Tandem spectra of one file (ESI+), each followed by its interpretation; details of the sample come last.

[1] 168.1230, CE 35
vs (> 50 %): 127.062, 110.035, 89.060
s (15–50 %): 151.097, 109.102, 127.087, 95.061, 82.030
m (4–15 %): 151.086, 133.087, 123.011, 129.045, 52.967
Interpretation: C6H18NO4+; most likely C6H14O4 as [M+NH4]+. No structure assigned. The spectrum may be mixed. Observed at 273 s.

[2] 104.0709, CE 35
vs (> 50 %): 104.071 [C4H10NO2+ precursor], 58.066 [C3H8N+ loss of CH2O2], 86.061 [C4H8NO+ loss of H2O]
s (15–50 %): 60.081 [C3H10N+ loss of CO2]
m (4–15 %): 57.034 [C3H5O+ loss of CH5NO], 64.979, 87.045 [C4H7O2+ loss of NH3], 86.097, 75.045 [C3H7O2+ loss of CH3N]
Interpretation: [M+H]+ of C4H9NO2; a weak lead is 3-aminoisobutanoic acid, CC(CN)C(=O)O or something close to it. Confidence 0.56. Observed at 281 s.
Chance of each structure for C4H9NO2 [M+H]+: 3-aminoisobutanoic acid, CC(CN)C(=O)O 34% | none of these 66%

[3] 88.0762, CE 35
vs (> 50 %): 88.076 [C4H10NO+ precursor]
s (15–50 %): 70.066 [C4H8N+ loss of H2O]
w (≤ 4 %): 58.066
Interpretation: The ion is C4H10NO+. A better scan would help confirm this. Confidence 0.98. Observed at 268 s.
Chance of each structure for C4H9NO [M+H]+: 2-(1-Aziridinyl)ethanol, OCCN1CC1 9% | (1-methylaziridin-2-yl)methanol, CN1CC1CO 4% | 3-aminobut-3-en-2-ol, C=C(N)C(C)O 3% | 2-(methylamino)prop-2-en-1-ol, C=C(CO)NC 3% | none of these 81%

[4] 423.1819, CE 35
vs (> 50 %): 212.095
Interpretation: Tentative composition C14H35N2O8S2+. This ion alone may not settle the call. Confidence 0.86. Observed at 295 s.

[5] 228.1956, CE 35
vs (> 50 %): 95.086 [C7H11+], 109.102 [C8H13+]
s (15–50 %): 83.086 [C6H11+], 175.149 [C13H19+ loss of 2 H2O + NH3], 81.071 [C6H9+], 187.108, 67.055 [C5H7+], 97.102 [C7H13+], 104.108 [C5H14NO+], 84.974, 133.102 [C10H13+ loss of C3H13NO2]
m (4–15 %): 69.034 [C4H5O+], 123.117 [C9H15+], 69.071 [C5H9+], 54.901, 59.976
Interpretation: C13H26NO2+; most likely C13H25NO2 as [M+H]+. No structure assigned. Confidence 0.81. Observed at 271 s.

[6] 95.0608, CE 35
vs (> 50 %): 95.061 [C5H7N2+ precursor]
m (4–15 %): 53.998, 54.035 [C3H4N+ loss of C2H3N], 68.050 [C4H6N+ loss of HCN]
w (≤ 4 %): 67.055, 67.030 [C3H3N2+ loss of C2H4]
Interpretation: The ion is C5H7N2+. Confidence 0.93. Observed at 266 s.

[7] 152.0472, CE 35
vs (> 50 %): 152.047 [C6H11KNO+ precursor]
m (4–15 %): 58.066 [C3H8N+ loss of C3H3KO], 59.074
w (≤ 4 %): 135.055, 111.056, 134.060, 134.097, 111.068
Interpretation: C6H11KNO+; most likely C6H11NO as [M+K]+. No structure assigned. This ion alone may not settle the call. Confidence 0.76. Observed at 311 s.

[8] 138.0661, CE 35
vs (> 50 %): 138.067 [C6H8N3O+ precursor], 121.040 [C6H5N2O+ loss of NH3]
s (15–50 %): 68.014 [C3H2NO+ loss of C3H6N2], 113.002, 97.040 [C4H5N2O+ loss of C2H3N], 56.966
Interpretation: C6H8N3O+; most likely C6H7N3O as [M+H]+. No structure assigned. Confidence 0.73. Observed at 286 s.
Chance of each structure for C6H7N3O [M+H]+: isoniazid, NNC(=O)c1ccncc1 32% | none of these 68%

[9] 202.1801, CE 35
vs (> 50 %): 202.180 [C11H24NO2+ precursor]
s (15–50 %): 102.092 [C5H12NO+]
m (4–15 %): 62.061 [C2H8NO+]
w (≤ 4 %): 85.065 [C5H9O+], 119.957, 137.967, 109.882, 72.885, 67.100, 77.899
Interpretation: [M+H]+ of C11H23NO2; a weak lead is 4-Hydroxy-1-(2-hydroxyethyl)-2,2,6,6-tetramethylpiperidine, CC1(C)CC(O)CC(C)(C)N1CCO or something close to it. Class: Piperidines. Confidence 0.51. Observed at 284 s.
Chance of each structure for C11H23NO2 [M+H]+: 4-Hydroxy-1-(2-hydroxyethyl)-2,2,6,6-tetramethylpiperidine, CC1(C)CC(O)CC(C)(C)N1CCO 38% | 1-(2-hydroxyethyl)-2,2,5,6-tetramethylpiperidin-4-ol, CC1C(O)CC(C)(C)N(CCO)C1C 4% | 1-(2-hydroxyethyl)-2,2,5,5-tetramethylpiperidin-4-ol, CC1(C)CN(CCO)C(C)(C)CC1O 4% | none of these 54%

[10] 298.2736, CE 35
vs (> 50 %): 256.264 [C16H34NO+ loss of C2H2O], 257.268
s (15–50 %): 71.086 [C5H11+], 97.102 [C7H13+], 95.086 [C7H11+], 83.086 [C6H11+], 109.102 [C8H13+], 69.071 [C5H9+], 57.071 [C4H9+], 120.936, 81.070 [C6H9+], 206.986, 154.092, 103.936
Interpretation: Tentative composition C18H36NO2+. Confidence 0.69. Observed at 273 s.
Chance of each structure for C18H35NO2 [M+H]+: N-acetylhexadecanamide, CCCCCCCCCCCCCCCC(=O)NC(C)=O 17% | none of these 83%

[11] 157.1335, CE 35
vs (> 50 %): 157.134 [C8H17N2O+ precursor]
s (15–50 %): 59.061 [C2H7N2+ loss of C6H10O]
m (4–15 %): 95.086 [C7H11+ loss of CH6N2O], 116.071, 140.144, 139.087
w (≤ 4 %): 99.081 [C6H11O+ loss of C2H6N2], 70.066 [C4H8N+ loss of C4H9NO], 115.965, 58.066 [C3H8N+ loss of C5H9NO], 129.067, 128.912
Interpretation: Tentative composition C8H17N2O+. Confidence 0.61. Observed at 275 s.

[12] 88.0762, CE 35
vs (> 50 %): 88.076 [C4H10NO+ precursor]
s (15–50 %): 70.066 [C4H8N+ loss of H2O]
w (≤ 4 %): 71.074
Interpretation: C4H10NO+; most likely C4H9NO as [M+H]+. No structure assigned. A better scan would help confirm this. Confidence 0.77. The spectrum may be mixed. Observed at 289 s.
Chance of each structure for C4H9NO [M+H]+: 2-(1-Aziridinyl)ethanol, OCCN1CC1 31% | 3-aminobut-3-en-2-ol, C=C(N)C(C)O 5% | (1-methylaziridin-2-yl)methanol, CN1CC1CO 4% | none of these 60%

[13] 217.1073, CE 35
vs (> 50 %): 155.070 [C8H11O3+ loss of C2H6O2], 217.106 [C10H17O5+ precursor], 173.081 [C8H13O4+ loss of C2H4O]
s (15–50 %): 129.055 [C6H9O3+ loss of C4H8O2], 111.045 [C6H7O2+], 101.060 [C5H9O2+]
m (4–15 %): 89.061 [C4H9O2+], 108.071, 70.882, 61.998
Interpretation: Tentative composition C10H17O5+. The call may need more than this one scan. Confidence 0.56. Observed at 280 s.
Chance of each structure: bis(2-hydroxyethyl) hexanedioate, O=C(CCCCC(=O)OCCO)OCCO as [M+H-H2O]+ 7% | Lactone G (AA-DEG), O=C1CCCCC(=O)OCCOCCO1 as [M+H]+ 7% | 6-[2-(2-hydroxyethoxy)ethoxy]-6-oxohexanoic acid, O=C(O)CCCCC(=O)OCCOCCO as [M+H-H2O]+ 5% | none of these 81%

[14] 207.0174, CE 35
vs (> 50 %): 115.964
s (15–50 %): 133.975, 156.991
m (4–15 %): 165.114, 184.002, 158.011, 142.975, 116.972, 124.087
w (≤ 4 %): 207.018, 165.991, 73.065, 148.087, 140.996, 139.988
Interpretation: Reads as inorganic or metal-containing ion. Confidence 0.80. Observed at 291 s.

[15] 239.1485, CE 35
vs (> 50 %): 89.060 [C4H9O2+]
s (15–50 %): 193.134, 133.086 [C6H13O3+]
m (4–15 %): 183.069, 59.992
Interpretation: Tentatively pentaethylene glycol, OCCOCCOCCOCCOCCO (C10H22O6, [M+H]+). Confidence 0.59. Observed at 258 s.
Chance of each structure for C10H22O6 [M+H]+: pentaethylene glycol, OCCOCCOCCOCCOCCO 59% | none of these 41%

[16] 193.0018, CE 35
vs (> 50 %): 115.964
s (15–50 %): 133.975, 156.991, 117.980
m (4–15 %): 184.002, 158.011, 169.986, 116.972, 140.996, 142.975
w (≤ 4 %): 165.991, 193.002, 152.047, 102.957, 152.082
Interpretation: Reads as inorganic or metal-containing ion. Confidence 0.80. Observed at 291 s.

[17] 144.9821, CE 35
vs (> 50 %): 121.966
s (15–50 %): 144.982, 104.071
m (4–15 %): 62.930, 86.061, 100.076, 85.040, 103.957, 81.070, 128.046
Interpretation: Reads as inorganic or metal-containing ion. Confidence 0.80. Observed at 286 s.

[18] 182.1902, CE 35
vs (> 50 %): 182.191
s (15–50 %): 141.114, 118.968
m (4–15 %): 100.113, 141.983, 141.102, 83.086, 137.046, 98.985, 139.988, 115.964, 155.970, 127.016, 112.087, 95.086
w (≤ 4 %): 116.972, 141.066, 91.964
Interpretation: Tentative composition C12H24N+. Observed at 282 s.

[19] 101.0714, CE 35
vs (> 50 %): 59.061 [C2H7N2+ loss of C2H2O], 60.045 [C2H6NO+ loss of C2H3N]
s (15–50 %): 101.071 [C4H9N2O+ precursor]
w (≤ 4 %): 61.041
Interpretation: Tentative composition C4H9N2O+. Confidence 0.85. Observed at 271 s.

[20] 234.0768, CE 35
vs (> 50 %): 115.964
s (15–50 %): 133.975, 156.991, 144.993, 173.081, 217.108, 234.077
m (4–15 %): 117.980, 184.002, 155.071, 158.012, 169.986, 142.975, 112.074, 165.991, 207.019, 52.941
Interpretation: The ion is C7H17NNaO4S+. This ion alone may not settle the call. Some main peaks are unassigned, so the spectrum may be mixed. Observed at 285 s.

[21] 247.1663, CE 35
vs (> 50 %): 124.087 [C6H10N3+]
m (4–15 %): 148.087 [C8H10N3+ loss of C4H9N3]
w (≤ 4 %): 165.114
Interpretation: Tentative composition C12H19N6+. The call may need more than this one scan. Confidence 0.77. Observed at 271 s.

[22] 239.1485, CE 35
vs (> 50 %): 89.060 [C4H9O2+]
s (15–50 %): 193.134, 133.086 [C6H13O3+], 123.081 [C8H11O+]
m (4–15 %): 50.908
Interpretation: Tentatively pentaethylene glycol, OCCOCCOCCOCCOCCO (C10H22O6, [M+H]+). Confidence 0.64. Observed at 295 s.
Chance of each structure for C10H22O6 [M+H]+: pentaethylene glycol, OCCOCCOCCOCCOCCO 64% | none of these 36%

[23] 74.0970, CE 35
vs (> 50 %): 74.097 [C4H12N+ precursor]
w (≤ 4 %): 58.066 [C3H8N+ loss of CH4], 57.071 [C4H9+ loss of NH3], 56.050, 59.074
Interpretation: The ion is C4H12N+. Class: Organonitrogen compounds. Confidence 1.00. Observed at 275 s.
Chance of each structure: Tetramethylammonium, C[N+](C)(C)C as [M]+ 30% | N,N-Dimethylethylamine, CCN(C)C as [M+H]+ 9% | none of these 61%

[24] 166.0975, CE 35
vs (> 50 %): 124.087 [C6H10N3+ loss of C2H2O]
s (15–50 %): 166.098 [C8H12N3O+ precursor], 125.071 [C6H9N2O+ loss of C2H3N], 102.023
m (4–15 %): 118.087, 125.037, 148.076, 120.081, 149.072 [C8H9N2O+ loss of NH3]
w (≤ 4 %): 120.033, 125.954, 88.932, 140.860
Interpretation: C8H12N3O+; most likely C8H11N3O as [M+H]+. No structure assigned. Confidence 0.83. The spectrum may be mixed. Observed at 301 s.

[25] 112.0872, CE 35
vs (> 50 %): 95.061 [C5H7N2+ loss of NH3]
w (≤ 4 %): 112.087 [C5H10N3+ precursor]
Interpretation: Tentative composition C5H10N3+. This ion alone may not settle the call. Confidence 0.55. Observed at 279 s.

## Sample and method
This injection: a blank or control run
MassIVE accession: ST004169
